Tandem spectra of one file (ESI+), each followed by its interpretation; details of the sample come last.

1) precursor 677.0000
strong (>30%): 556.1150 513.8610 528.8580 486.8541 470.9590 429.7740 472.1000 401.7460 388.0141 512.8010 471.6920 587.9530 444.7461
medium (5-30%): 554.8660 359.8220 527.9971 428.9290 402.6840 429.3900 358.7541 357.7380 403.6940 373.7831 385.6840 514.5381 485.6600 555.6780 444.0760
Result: Likely inorganic or metal-containing ion. RT = 47.4 min

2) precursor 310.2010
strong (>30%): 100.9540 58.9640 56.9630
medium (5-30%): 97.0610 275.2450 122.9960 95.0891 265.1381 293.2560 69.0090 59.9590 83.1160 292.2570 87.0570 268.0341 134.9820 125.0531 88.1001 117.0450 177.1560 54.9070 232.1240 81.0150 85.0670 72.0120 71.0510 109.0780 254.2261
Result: Ion formula probably C17H28NO4+. Much of the strong signal is not assigned to this ion. RT = 47.4 min

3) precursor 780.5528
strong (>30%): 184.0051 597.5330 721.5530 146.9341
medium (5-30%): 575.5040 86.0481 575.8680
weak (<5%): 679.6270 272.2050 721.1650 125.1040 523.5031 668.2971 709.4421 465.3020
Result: Ion formula probably C44H79NO8P+. A better scan would help confirm this. RT = 47.4 min

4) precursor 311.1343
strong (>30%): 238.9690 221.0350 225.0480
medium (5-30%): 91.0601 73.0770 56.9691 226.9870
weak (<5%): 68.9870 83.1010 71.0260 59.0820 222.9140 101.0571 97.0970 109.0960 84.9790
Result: Likely siloxane background ion. A better scan would help confirm this. RT = 47.4 min

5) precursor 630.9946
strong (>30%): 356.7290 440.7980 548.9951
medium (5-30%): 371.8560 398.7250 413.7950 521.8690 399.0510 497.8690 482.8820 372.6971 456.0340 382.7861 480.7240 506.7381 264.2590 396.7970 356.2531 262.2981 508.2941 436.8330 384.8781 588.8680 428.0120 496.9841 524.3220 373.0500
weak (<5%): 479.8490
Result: Likely inorganic or metal-containing ion. RT = 47.5 min

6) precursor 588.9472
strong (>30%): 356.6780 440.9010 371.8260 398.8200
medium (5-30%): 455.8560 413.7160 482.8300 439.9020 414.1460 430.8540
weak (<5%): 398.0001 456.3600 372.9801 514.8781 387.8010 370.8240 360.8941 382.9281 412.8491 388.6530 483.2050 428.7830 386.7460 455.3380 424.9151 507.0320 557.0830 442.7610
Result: Likely inorganic or metal-containing ion. RT = 47.5 min

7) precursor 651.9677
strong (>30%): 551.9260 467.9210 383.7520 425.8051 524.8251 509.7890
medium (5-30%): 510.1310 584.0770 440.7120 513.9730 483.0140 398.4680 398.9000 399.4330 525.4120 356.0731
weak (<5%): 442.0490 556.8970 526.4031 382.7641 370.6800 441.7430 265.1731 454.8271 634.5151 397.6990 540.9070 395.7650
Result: Likely inorganic or metal-containing ion. RT = 47.4 min

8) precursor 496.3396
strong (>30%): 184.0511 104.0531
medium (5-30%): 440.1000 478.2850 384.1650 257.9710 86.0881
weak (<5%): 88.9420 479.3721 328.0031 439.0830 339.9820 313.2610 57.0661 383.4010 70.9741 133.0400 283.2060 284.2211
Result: Ion formula probably C24H51NO7P+. RT = 47.5 min

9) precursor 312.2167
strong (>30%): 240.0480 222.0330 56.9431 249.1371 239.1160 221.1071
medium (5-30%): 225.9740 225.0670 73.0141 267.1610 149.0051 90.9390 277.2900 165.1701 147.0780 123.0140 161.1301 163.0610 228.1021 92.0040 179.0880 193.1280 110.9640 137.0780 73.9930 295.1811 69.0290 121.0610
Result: Ion formula probably C17H30NO4+. Much of the strong signal is not assigned to this ion. RT = 47.4 min

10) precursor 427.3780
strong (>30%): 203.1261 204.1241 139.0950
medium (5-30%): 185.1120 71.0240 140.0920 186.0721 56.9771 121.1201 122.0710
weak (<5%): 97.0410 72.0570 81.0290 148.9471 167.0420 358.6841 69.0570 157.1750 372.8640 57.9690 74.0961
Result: Ion formula C26H51O4+; adduct and structure open. A better scan would help confirm this. Much of the strong signal is not assigned to this ion. RT = 47.4 min

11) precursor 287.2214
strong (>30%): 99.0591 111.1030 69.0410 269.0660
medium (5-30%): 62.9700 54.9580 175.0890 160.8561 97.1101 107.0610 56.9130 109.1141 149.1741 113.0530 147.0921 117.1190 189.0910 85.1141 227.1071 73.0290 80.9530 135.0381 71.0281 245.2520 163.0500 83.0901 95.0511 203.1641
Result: Ion formula probably C16H31O4+. A better scan would help confirm this. Much of the strong signal is not assigned to this ion. RT = 47.4 min

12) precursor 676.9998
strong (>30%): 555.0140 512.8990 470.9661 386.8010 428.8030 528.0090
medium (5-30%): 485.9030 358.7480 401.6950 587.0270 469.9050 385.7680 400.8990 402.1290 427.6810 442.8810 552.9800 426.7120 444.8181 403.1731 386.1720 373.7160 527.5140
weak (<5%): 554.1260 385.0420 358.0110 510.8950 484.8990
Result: Likely inorganic or metal-containing ion. RT = 47.4 min

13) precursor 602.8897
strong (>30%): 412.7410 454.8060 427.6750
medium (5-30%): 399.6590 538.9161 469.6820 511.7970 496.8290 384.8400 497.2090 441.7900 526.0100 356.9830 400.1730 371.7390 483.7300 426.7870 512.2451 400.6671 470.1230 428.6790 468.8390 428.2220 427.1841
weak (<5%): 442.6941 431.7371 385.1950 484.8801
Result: Likely inorganic or metal-containing ion. RT = 47.4 min

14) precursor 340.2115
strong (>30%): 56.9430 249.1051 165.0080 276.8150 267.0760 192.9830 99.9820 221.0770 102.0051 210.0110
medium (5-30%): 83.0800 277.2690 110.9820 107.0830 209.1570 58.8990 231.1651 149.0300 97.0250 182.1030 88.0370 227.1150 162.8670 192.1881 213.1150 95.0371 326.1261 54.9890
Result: Ion formula probably C18H30NO5+. RT = 47.4 min

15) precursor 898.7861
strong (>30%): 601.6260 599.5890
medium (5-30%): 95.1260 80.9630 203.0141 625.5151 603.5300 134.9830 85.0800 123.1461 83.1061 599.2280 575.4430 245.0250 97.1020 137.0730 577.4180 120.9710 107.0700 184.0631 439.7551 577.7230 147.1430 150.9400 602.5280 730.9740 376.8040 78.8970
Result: Ion formula probably C57H104NO6+. RT = 47.4 min

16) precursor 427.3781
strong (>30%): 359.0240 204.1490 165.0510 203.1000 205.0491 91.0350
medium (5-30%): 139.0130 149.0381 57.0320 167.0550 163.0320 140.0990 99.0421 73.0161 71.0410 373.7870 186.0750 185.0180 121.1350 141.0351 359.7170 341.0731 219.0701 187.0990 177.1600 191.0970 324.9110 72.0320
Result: Ion formula C26H51O4+; adduct and structure open. A better scan would help confirm this. Much of the strong signal is not assigned to this ion. RT = 47.4 min

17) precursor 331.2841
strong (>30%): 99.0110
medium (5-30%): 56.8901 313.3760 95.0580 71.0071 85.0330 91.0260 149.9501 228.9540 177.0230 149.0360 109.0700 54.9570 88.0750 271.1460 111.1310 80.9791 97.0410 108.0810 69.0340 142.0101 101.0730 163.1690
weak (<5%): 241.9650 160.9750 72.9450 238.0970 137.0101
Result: No annotation. RT = 47.4 min

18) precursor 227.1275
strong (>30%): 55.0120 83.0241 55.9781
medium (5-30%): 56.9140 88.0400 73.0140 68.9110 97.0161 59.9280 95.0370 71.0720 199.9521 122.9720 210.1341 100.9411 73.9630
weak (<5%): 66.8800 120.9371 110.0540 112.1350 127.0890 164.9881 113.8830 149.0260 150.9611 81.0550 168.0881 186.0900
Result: Ion formula C12H19O4+; adduct and structure open. A better scan would help confirm this. Much of the strong signal is not assigned to this ion. RT = 47.4 min

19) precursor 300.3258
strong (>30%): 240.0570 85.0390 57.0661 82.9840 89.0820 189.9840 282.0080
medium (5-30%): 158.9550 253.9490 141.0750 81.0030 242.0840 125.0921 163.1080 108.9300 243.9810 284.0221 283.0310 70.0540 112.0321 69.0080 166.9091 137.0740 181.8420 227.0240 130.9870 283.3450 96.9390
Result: Not annotated. RT = 47.5 min

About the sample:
Organism: Homo sapiens
Instrument: Orbitrap Eclipse
Material: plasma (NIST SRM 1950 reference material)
Method: MS/MS in quadrupole linear ion trap
Project: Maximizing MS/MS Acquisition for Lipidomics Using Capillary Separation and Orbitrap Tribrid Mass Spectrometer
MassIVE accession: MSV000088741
